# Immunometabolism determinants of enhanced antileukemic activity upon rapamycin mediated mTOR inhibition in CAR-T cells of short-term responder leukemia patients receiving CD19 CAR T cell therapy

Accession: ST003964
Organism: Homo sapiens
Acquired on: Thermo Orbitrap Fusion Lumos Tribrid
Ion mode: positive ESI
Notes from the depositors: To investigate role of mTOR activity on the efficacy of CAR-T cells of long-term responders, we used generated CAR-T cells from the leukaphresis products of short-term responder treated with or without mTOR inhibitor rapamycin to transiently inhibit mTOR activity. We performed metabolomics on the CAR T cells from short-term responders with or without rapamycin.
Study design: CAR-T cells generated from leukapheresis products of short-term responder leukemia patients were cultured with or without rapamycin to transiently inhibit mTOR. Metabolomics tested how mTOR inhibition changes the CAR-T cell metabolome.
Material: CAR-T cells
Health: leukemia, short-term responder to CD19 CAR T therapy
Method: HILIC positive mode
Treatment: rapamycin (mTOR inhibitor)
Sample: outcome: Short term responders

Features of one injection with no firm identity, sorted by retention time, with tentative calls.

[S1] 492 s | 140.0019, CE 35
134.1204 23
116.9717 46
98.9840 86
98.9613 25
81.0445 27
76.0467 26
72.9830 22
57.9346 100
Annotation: Reads as inorganic or metal-containing ion.

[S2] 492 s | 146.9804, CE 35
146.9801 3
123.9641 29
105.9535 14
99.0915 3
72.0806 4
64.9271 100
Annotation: Reads as inorganic or metal-containing ion.

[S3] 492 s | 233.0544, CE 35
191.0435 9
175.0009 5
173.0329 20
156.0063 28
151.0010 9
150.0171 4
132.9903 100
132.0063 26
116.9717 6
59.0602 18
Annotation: Neutral losses: C2H4O2 to 173.0329. Small ions: 59.0602 C2H7N2+. Formula: undetermined. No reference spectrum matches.

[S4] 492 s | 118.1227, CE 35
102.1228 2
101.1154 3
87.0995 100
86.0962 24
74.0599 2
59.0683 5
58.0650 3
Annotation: Best ion formula, uncertain: C6H16NO+. Some main peaks are unassigned, so the spectrum may be mixed.

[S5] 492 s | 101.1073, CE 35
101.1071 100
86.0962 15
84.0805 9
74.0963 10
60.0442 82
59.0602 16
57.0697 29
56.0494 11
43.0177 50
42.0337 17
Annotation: C5H13N2+; most likely C5H12N2 as [M+H]+. No structure assigned.

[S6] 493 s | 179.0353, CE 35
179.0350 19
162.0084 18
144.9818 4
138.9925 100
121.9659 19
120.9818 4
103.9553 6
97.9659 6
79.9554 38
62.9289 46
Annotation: Reads as inorganic or metal-containing ion.

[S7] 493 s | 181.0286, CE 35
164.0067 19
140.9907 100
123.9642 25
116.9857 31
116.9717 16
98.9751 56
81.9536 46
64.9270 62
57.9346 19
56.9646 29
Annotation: Reads as inorganic or metal-containing ion. The spectrum may be mixed.

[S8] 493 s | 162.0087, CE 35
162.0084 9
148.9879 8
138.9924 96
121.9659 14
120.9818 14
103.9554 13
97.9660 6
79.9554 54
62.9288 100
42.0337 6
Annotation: Reads as inorganic or metal-containing ion.

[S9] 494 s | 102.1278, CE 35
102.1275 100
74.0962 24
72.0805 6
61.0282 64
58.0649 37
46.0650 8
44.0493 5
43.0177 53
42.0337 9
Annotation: Composition C6H16N+; not identified further.

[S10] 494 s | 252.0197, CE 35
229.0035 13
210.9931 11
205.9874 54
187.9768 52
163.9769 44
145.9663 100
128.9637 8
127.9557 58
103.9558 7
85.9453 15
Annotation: Reads as inorganic or metal-containing ion.

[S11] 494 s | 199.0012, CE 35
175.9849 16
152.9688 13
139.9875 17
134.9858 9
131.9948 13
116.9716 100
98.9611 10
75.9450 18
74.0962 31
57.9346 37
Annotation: Reads as inorganic or metal-containing ion.

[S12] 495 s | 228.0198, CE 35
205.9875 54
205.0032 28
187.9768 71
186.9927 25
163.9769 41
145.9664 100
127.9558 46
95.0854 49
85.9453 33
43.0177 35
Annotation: Formula: undetermined. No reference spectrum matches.

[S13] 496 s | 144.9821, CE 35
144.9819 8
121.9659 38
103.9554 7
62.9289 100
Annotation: Reads as inorganic or metal-containing ion.

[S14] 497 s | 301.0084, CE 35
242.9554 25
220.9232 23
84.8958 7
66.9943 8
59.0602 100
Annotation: Small ions: 59.0602 C2H7N2+. Tentative formulas, best first: C13H10BrN4+ (59% of fragment height). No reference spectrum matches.

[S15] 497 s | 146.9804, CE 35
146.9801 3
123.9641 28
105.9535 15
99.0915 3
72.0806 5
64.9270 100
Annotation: Reads as inorganic or metal-containing ion.

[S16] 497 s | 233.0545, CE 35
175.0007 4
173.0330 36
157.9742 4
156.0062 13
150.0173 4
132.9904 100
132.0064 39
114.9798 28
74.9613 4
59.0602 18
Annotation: Neutral losses: C2H4O2 to 173.0330. Small ions: 59.0602 C2H7N2+. Formula: undetermined. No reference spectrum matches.

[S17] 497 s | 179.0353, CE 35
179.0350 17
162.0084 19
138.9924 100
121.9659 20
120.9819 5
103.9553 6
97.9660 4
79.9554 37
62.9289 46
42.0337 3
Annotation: Reads as inorganic or metal-containing ion.

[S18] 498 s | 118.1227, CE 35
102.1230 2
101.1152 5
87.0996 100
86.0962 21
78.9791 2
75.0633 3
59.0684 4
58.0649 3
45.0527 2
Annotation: Best ion formula, uncertain: C6H16NO+. Some main peaks are unassigned, so the spectrum may be mixed.

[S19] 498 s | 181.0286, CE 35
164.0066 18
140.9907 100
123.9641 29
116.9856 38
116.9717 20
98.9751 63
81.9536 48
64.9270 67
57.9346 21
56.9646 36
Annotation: Reads as inorganic or metal-containing ion. The spectrum may be mixed.

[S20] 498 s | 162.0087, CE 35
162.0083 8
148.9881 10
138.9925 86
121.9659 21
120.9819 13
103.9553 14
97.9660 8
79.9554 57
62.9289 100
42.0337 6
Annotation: Reads as inorganic or metal-containing ion.

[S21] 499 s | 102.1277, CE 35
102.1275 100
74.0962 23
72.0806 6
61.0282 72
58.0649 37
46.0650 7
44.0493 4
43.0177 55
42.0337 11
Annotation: Composition C6H16N+; not identified further.

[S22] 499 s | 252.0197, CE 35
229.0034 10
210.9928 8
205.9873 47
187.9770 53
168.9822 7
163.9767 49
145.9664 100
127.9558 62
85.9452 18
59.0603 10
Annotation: Reads as inorganic or metal-containing ion.

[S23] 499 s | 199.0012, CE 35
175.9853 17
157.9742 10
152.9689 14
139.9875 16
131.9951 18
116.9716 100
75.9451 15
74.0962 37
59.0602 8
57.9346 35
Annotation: Reads as inorganic or metal-containing ion.

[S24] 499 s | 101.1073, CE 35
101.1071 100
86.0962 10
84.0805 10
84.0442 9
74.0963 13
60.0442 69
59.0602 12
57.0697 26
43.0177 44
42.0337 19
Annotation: C5H13N2+; most likely C5H12N2 as [M+H]+. No structure assigned.

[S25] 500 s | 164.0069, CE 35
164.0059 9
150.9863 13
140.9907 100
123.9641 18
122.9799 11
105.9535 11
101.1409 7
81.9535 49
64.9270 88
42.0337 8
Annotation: Reads as inorganic or metal-containing ion.

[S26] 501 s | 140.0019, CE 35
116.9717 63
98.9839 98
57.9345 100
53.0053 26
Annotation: Reads as inorganic or metal-containing ion.

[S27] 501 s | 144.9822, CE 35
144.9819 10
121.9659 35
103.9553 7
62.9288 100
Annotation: Reads as inorganic or metal-containing ion.

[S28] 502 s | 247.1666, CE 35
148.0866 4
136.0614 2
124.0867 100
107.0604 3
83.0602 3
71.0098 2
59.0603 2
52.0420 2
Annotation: Best ion formula, uncertain: C12H19N6+.
Peak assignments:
  124.0867: C6H10N3+

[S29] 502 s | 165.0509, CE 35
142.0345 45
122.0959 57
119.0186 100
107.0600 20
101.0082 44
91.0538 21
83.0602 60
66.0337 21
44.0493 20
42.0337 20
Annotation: Small ions: 107.0600 C6H7N2+. Formula: undetermined. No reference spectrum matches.

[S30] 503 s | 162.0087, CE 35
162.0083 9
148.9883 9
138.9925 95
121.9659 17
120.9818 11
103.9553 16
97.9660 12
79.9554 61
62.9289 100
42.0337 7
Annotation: Reads as inorganic or metal-containing ion.

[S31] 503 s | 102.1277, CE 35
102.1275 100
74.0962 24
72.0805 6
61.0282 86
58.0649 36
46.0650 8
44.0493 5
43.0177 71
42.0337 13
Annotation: Composition C6H16N+; not identified further.

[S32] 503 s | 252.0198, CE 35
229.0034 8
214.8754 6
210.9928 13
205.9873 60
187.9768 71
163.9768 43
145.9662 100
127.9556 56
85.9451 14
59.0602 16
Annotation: Reads as inorganic or metal-containing ion.

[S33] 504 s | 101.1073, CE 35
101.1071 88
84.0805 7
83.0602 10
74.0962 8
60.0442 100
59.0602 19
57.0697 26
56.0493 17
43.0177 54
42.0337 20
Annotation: C5H13N2+; most likely C5H12N2 as [M+H]+. No structure assigned.

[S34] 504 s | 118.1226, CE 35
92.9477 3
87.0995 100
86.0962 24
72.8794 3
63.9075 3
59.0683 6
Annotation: Best ion formula, uncertain: C6H16NO+. Some main peaks are unassigned, so the spectrum may be mixed.
